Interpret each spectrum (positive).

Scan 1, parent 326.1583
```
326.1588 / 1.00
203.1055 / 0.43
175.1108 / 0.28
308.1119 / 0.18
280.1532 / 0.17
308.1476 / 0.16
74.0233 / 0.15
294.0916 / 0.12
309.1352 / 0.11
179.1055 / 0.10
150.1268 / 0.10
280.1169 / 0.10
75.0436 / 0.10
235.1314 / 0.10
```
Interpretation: Ion C16H24NO6+, likely [M+H]+ of C16H23NO6; structure open. Class: Carboxylic acids and derivatives. A better scan would help confirm this. Elutes at 3.3 min.
Annotated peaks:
74.0233 = C2H4NO2+
75.0436 = C3H7O2+
150.1268 = C10H16N+
175.1108 = C12H15O+
179.1055 = C11H15O2+
203.1055 = C13H15O2+
235.1314 = C14H19O3+ (loss of C2H5NO3)
280.1169 = C14H18NO5+ (loss of C2H6O)
280.1532 = C15H22NO4+ (loss of CH2O2)
308.1476 = C16H22NO5+ (loss of H2O)
326.1588 = C16H24NO6+ precursor

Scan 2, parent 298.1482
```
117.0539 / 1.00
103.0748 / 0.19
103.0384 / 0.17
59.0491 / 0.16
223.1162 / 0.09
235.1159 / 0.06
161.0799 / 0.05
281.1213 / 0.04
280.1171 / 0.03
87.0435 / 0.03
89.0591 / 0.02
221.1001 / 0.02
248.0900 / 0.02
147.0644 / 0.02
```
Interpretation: Tentatively COC(=O)COCCOCCOCCOCC(=O)O (C11H20O8, [M+NH4]+). Class: Carboxylic acids and derivatives. Elutes at 3.3 min.
Annotated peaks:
59.0491 = C3H7O+
103.0384 = C4H7O3+
103.0748 = C5H11O2+
117.0539 = C5H9O3+
161.0799 = C7H13O4+
223.1162 = C9H19O6+ (loss of C2H5NO2)
235.1159 = C10H19O6+ (loss of CH5NO2)
281.1213 = C11H21O8+ (loss of NH3)
Structure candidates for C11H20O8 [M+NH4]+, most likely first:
COC(=O)COCCOCCOCCOCC(=O)O (0.56)
other (0.44)

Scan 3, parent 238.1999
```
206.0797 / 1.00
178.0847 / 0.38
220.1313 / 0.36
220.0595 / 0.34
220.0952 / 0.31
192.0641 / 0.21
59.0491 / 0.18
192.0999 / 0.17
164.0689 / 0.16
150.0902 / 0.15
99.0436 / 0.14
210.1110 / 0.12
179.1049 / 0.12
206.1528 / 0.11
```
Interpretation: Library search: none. Formula: undetermined. Elutes at 3.3 min.

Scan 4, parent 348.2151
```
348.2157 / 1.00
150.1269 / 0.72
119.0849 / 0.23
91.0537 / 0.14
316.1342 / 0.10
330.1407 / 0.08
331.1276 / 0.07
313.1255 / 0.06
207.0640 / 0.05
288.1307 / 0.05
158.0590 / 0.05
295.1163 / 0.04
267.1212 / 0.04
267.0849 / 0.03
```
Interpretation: Ion formula probably C20H30NO4+. Elutes at 3.3 min.
Annotated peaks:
91.0537 = C7H7+
119.0849 = C9H11+
150.1269 = C10H16N+
158.0590 = C10H8NO+
207.0640 = C11H11O4+
348.2157 = C20H30NO4+ precursor

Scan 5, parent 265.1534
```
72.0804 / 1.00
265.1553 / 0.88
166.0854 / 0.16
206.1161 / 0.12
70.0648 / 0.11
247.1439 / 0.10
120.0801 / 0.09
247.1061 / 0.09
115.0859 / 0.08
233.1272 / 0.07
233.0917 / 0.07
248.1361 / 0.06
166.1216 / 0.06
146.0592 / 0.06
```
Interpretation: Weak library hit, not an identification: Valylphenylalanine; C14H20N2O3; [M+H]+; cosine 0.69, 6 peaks. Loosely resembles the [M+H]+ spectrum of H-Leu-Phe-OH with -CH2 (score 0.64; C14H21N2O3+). Formula candidates: C14H21N2O3+ 0.88. Under C14H21N2O3+: peaks explained: 233.1272 C13H17N2O2+, 206.1161 C12H16NO2+, 166.1216 C10H16NO+, 166.0854 C9H12NO2+, 146.0592 C9H8NO+, 120.0801 C8H10N+, 115.0859 C5H11N2O+, 72.0804 C4H10N+, 70.0648 C4H8N+. Precursor loses H2O to 247.1439. Elutes at 3.3 min.

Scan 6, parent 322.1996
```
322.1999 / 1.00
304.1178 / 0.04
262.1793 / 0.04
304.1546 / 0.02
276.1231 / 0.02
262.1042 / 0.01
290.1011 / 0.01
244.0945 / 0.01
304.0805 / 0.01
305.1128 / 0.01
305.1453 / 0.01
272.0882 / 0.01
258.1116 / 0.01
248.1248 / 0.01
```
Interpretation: Ion formula probably C18H28NO4+. A better scan would help confirm this. Elutes at 3.3 min.

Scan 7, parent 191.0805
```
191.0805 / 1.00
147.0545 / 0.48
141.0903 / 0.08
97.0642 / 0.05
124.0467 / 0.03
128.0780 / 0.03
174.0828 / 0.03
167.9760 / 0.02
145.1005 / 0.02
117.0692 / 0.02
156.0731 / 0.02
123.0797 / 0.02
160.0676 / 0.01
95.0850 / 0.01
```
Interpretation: Tentatively 3-(2-Hydroxyethyl)quinazolin-4(3H)-one, O=c1c2ccccc2ncn1CCO (C10H10N2O2, [M+H]+). Elutes at 3.3 min.
Annotated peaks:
97.0642 = C6H9O+ (loss of C4H2N2O)
147.0545 = C8H7N2O+ (loss of C2H4O)
191.0805 = C10H11N2O2+ precursor
Structure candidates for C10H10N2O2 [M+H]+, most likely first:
3-(2-Hydroxyethyl)quinazolin-4(3H)-one, O=c1c2ccccc2ncn1CCO (0.53)
other (0.47)

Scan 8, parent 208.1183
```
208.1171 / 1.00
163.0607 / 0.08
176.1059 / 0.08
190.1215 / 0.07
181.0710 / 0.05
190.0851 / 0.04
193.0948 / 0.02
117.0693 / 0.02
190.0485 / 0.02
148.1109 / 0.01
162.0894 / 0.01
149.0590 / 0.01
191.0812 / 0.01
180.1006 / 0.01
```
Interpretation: Ion formula probably C9H14N5O+. This spectrum alone may not be enough to confirm it. Elutes at 3.3 min.

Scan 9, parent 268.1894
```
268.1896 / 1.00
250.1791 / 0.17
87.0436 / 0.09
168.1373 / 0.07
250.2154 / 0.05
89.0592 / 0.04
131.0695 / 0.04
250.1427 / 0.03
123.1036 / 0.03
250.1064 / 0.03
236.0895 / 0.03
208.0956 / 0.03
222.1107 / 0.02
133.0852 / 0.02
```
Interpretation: Ion C15H26NO3+, likely [M+H]+ of C15H25NO3; structure open. Elutes at 3.4 min.
Annotated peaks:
87.0436 = C4H7O2+
131.0695 = C6H11O3+
168.1373 = C10H18NO+
250.1791 = C15H24NO2+ (loss of H2O)
268.1896 = C15H26NO3+ precursor

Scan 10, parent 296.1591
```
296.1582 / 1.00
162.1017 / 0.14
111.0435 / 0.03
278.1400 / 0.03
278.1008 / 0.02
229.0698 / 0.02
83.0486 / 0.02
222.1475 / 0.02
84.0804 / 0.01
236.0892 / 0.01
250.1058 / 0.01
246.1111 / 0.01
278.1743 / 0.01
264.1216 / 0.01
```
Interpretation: Ion formula probably C14H22N3O4+. This ion alone may not settle the call. Elutes at 3.4 min.
Annotated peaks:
83.0486 = C5H7O+
84.0804 = C5H10N+
111.0435 = C6H7O2+
162.1017 = C9H12N3+
222.1475 = C13H20NO2+ (loss of CH2N2O2)
250.1058 = C13H16NO4+ (loss of CH6N2)
296.1582 = C14H22N3O4+ precursor

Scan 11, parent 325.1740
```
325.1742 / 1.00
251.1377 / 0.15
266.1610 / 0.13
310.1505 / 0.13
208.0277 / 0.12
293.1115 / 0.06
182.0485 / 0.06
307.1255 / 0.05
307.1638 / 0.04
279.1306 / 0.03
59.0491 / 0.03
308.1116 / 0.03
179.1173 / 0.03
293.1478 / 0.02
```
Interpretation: Ion formula probably C16H25N2O5+. Elutes at 3.4 min.
Annotated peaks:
59.0491 = C3H7O+
179.1173 = C10H15N2O+
251.1377 = C13H19N2O3+ (loss of C3H6O2)
266.1610 = C14H22N2O3+•
293.1478 = C15H21N2O4+ (loss of CH4O)
307.1638 = C16H23N2O4+ (loss of H2O)
310.1505 = C15H22N2O5+•
325.1742 = C16H25N2O5+ precursor

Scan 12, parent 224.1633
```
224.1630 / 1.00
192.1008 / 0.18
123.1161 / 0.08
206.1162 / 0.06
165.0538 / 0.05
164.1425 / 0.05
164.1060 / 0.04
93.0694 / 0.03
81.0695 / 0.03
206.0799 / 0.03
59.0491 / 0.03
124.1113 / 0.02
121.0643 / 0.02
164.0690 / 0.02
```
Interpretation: Ion formula probably C13H22NO2+. Elutes at 3.4 min.

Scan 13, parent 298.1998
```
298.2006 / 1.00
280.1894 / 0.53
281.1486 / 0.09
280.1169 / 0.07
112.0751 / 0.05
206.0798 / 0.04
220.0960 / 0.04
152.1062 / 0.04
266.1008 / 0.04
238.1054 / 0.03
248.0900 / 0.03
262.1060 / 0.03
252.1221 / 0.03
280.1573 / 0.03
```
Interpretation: Ion C16H28NO4+, likely [M+H]+ of C16H27NO4; structure open. Elutes at 3.4 min.
Annotated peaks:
112.0751 = C6H10NO+
152.1062 = C9H14NO+
280.1894 = C16H26NO3+ (loss of H2O)
298.2006 = C16H28NO4+ precursor

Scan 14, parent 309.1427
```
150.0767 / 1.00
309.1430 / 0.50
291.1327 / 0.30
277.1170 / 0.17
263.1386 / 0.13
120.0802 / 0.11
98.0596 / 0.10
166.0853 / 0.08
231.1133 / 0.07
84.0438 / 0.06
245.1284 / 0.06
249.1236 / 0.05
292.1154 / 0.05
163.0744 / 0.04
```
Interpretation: Ion formula probably C15H21N2O5+. Elutes at 3.4 min.

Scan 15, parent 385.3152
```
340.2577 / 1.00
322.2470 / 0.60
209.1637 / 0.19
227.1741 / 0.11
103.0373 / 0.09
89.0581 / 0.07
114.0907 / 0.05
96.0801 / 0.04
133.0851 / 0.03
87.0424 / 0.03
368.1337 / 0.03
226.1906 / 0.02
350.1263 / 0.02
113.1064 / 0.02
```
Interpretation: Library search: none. Formula candidates: C20H41N4O3+ 0.38. Precursor loses C2H7N to 340.2577. Elutes at 3.4 min.

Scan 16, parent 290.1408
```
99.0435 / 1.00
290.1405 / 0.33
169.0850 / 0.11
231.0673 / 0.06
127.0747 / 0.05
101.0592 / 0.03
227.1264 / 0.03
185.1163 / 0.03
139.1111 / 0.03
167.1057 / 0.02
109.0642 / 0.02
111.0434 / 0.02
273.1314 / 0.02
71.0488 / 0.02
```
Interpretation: Ion formula probably C13H24NO4S+. Elutes at 3.5 min.
Annotated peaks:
99.0435 = C5H7O2+
127.0747 = C7H11O2+
169.0850 = C9H13O3+
231.0673 = C10H15O4S+ (loss of C3H9N)
290.1405 = C13H24NO4S+ precursor

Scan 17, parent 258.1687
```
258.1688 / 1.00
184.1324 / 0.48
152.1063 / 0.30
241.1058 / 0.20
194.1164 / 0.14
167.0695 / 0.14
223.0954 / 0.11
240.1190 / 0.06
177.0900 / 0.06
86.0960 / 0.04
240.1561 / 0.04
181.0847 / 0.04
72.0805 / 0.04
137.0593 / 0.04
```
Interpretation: Ion formula probably C13H24NO4+. Elutes at 3.5 min.
Annotated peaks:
72.0805 = C4H10N+
86.0960 = C5H12N+
137.0593 = C8H9O2+
152.1063 = C9H14NO+
177.0900 = C11H13O2+ (loss of C2H11NO2)
181.0847 = C10H13O3+ (loss of C3H11NO)
184.1324 = C10H18NO2+ (loss of C3H6O2)
194.1164 = C11H16NO2+ (loss of C2H8O2)
258.1688 = C13H24NO4+ precursor

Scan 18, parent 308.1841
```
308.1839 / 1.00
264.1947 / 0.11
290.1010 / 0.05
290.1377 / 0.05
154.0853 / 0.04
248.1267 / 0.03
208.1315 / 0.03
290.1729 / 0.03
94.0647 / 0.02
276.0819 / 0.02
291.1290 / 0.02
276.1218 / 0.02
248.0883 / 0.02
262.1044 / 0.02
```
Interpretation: Ion formula probably C17H26NO4+. Elutes at 3.5 min.
Annotated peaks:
94.0647 = C6H8N+
154.0853 = C8H12NO2+
208.1315 = C12H18NO2+
248.1267 = C14H18NO3+ (loss of C3H8O)
264.1947 = C16H26NO2+ (loss of CO2)
290.1729 = C17H24NO3+ (loss of H2O)
308.1839 = C17H26NO4+ precursor

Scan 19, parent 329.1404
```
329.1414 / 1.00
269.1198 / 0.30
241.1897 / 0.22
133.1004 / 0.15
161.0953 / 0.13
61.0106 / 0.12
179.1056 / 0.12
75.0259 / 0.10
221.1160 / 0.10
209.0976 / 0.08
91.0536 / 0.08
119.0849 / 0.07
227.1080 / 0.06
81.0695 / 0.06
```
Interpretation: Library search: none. Formula: undetermined. Precursor loses C2H4O2 to 269.1198. Fragments with one fitting formula: 133.1004 C10H13+, 119.0849 C9H11+, 91.0536 C7H7+, 81.0695 C6H9+. Possible markers: 91.0536 (benzyl or tropylium). Elutes at 3.5 min.

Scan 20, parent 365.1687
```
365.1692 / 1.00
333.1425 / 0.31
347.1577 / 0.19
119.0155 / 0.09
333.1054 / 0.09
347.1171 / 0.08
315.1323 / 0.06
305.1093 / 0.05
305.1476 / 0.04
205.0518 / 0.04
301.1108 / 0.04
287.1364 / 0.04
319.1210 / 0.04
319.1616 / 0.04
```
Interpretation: Composition C18H25N2O6+; not identified further. A better scan would help confirm this. Elutes at 3.5 min.

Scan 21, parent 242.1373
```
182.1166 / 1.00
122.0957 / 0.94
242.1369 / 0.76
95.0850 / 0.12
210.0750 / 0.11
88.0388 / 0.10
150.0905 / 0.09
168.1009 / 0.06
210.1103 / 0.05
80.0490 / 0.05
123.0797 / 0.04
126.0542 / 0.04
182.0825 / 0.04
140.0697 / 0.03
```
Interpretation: Tentatively C=C(C)C1CNC(C(=O)OC)C1CC(=O)OC (C12H19NO4, [M+H]+). Class: Carboxylic acids and derivatives. Elutes at 3.5 min.
Annotated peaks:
80.0490 = C5H6N+
88.0388 = C3H6NO2+
95.0850 = C7H11+
122.0957 = C8H12N+
123.0797 = C8H11O+
126.0542 = C6H8NO2+
150.0905 = C9H12NO+ (loss of C3H8O3)
168.1009 = C9H14NO2+ (loss of C3H6O2)
182.1166 = C10H16NO2+ (loss of C2H4O2)
210.1103 = C11H16NO3+ (loss of CH4O)
242.1369 = C12H20NO4+ precursor
Structure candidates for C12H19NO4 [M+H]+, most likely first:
C=C(C)C1CNC(C(=O)OC)C1CC(=O)OC (0.51)
other (0.49)

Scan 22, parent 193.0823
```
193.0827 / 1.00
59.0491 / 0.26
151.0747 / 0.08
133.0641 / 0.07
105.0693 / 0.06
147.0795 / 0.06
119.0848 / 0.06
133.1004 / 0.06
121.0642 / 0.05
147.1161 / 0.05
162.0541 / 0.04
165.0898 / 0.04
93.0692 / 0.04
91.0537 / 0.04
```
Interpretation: Ion formula probably C9H14NaO3+. Elutes at 3.6 min.
Annotated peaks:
59.0491 = C3H7O+
91.0537 = C7H7+
93.0692 = C7H9+
105.0693 = C8H9+ (loss of CH5NaO3)
119.0848 = C9H11+ (loss of H3NaO3)
121.0642 = C8H9O+ (loss of CH5NaO2)
133.0641 = C9H9O+ (loss of H5NaO2)
151.0747 = C9H11O2+ (loss of H3NaO)
193.0827 = C9H14NaO3+ precursor

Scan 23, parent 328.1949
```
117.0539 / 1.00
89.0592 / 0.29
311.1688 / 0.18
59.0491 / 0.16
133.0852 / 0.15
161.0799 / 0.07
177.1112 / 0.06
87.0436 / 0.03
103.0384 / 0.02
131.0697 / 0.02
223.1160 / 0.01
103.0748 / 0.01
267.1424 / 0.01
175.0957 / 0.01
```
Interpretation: [M+NH4]+ of C13H26O8, probably COC(=O)COCCOCCOCCOCCOCCO. Elutes at 3.6 min.
Annotated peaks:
59.0491 = C3H7O+
89.0592 = C4H9O2+ (piece *CCOCCO)
117.0539 = C5H9O3+
133.0852 = C6H13O3+ (piece *CCOCCOCCO)
161.0799 = C7H13O4+
177.1112 = C8H17O4+ (piece *CCOCCOCCOCCO)
311.1688 = C13H27O8+ (loss of NH3)
Structure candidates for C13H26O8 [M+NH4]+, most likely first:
COC(=O)COCCOCCOCCOCCOCCO (0.73)
other (0.27)

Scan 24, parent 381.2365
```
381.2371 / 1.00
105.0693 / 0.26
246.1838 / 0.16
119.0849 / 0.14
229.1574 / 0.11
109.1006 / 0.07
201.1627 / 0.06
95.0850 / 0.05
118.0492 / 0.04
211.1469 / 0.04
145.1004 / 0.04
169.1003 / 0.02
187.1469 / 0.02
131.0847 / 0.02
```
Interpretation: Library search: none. Formula candidates: C20H33N2O5+ 0.69. If right, neutral C20H32N2O5, [M+H]+. Under C20H33N2O5+: fragments: 246.1838 C16H24NO+, 229.1574 C16H21O+, 201.1627 C15H21+, 187.1469 C14H19+, 169.1003 C13H13+, 145.1004 C11H13+, 131.0847 C10H11+, 119.0849 C9H11+, 118.0492 C4H8NO3+, 109.1006 C8H13+, 105.0693 C8H9+, 95.0850 C7H11+. Elutes at 3.6 min.

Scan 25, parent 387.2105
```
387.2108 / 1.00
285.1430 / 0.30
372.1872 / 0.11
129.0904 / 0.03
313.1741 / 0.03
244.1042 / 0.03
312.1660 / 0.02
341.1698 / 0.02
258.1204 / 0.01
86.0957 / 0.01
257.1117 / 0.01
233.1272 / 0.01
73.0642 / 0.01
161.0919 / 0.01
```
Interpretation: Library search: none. Formula candidates: C18H31N2O7+ 0.53. If right, neutral C18H30N2O7, [M+H]+. Under C18H31N2O7+: assigned ions: 341.1698 C16H25N2O6+, 313.1741 C15H25N2O5+, 285.1430 C13H21N2O5+, 129.0904 C7H13O2+. Elutes at 3.6 min.

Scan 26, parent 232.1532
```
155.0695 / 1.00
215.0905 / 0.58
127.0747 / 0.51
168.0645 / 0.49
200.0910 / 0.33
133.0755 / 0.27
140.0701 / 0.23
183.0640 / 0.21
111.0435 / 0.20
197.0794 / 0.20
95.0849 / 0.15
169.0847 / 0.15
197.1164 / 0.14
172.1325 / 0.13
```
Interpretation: Ion formula probably C11H22NO4+. Elutes at 3.6 min.
Annotated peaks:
95.0849 = C7H11+
111.0435 = C6H7O2+
127.0747 = C7H11O2+
155.0695 = C8H11O3+ (loss of C3H11NO)
169.0847 = C9H13O3+ (loss of C2H9NO)
172.1325 = C9H18NO2+ (loss of C2H4O2)
197.1164 = C11H17O3+ (loss of H2O + NH3)

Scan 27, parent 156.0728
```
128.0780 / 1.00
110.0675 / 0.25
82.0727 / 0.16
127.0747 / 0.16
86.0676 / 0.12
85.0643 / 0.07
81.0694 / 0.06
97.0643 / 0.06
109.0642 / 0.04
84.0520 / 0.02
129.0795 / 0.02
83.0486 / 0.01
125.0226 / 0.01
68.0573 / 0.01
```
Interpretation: Composition C8H11O3+; not identified further. What was isolated is the M+1 isotope of that ion. Elutes at 3.6 min.

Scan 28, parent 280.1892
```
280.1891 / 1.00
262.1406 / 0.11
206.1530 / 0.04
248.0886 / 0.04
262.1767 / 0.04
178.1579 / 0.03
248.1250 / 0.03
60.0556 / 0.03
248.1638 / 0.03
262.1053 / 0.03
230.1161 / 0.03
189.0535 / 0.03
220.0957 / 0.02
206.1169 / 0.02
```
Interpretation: Ion formula probably C16H26NO3+. Elutes at 3.6 min.

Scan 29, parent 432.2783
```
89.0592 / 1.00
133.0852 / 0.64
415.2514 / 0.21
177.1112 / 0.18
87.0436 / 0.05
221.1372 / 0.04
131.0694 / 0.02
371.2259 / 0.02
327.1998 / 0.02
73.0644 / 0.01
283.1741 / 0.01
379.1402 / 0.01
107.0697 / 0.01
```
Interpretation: [M+NH4]+ of C18H38O10, probably Nonaethylene glycol, OCCOCCOCCOCCOCCOCCOCCOCCOCCO. Class: Organooxygen compounds. Elutes at 3.6 min.
Annotated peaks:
87.0436 = C4H7O2+
89.0592 = C4H9O2+ (piece *CCOCCO)
133.0852 = C6H13O3+ (piece *CCOCCOCCO)
177.1112 = C8H17O4+ (piece *CCOCCOCCOCCO)
415.2514 = C18H39O10+ (loss of NH3)
Structure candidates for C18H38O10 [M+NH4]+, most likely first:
Nonaethylene glycol, OCCOCCOCCOCCOCCOCCOCCOCCOCCO (0.88)
other (0.12)

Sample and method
Source given for the study: environmental samples
Study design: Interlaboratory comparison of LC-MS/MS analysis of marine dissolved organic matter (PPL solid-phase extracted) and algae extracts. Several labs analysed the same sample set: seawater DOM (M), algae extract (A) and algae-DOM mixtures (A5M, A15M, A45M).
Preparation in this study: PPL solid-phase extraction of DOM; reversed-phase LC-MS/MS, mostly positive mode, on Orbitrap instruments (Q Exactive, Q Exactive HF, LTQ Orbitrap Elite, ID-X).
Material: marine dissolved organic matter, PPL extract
Extract: PPL solid-phase extraction
Method: laboratory 30
Project: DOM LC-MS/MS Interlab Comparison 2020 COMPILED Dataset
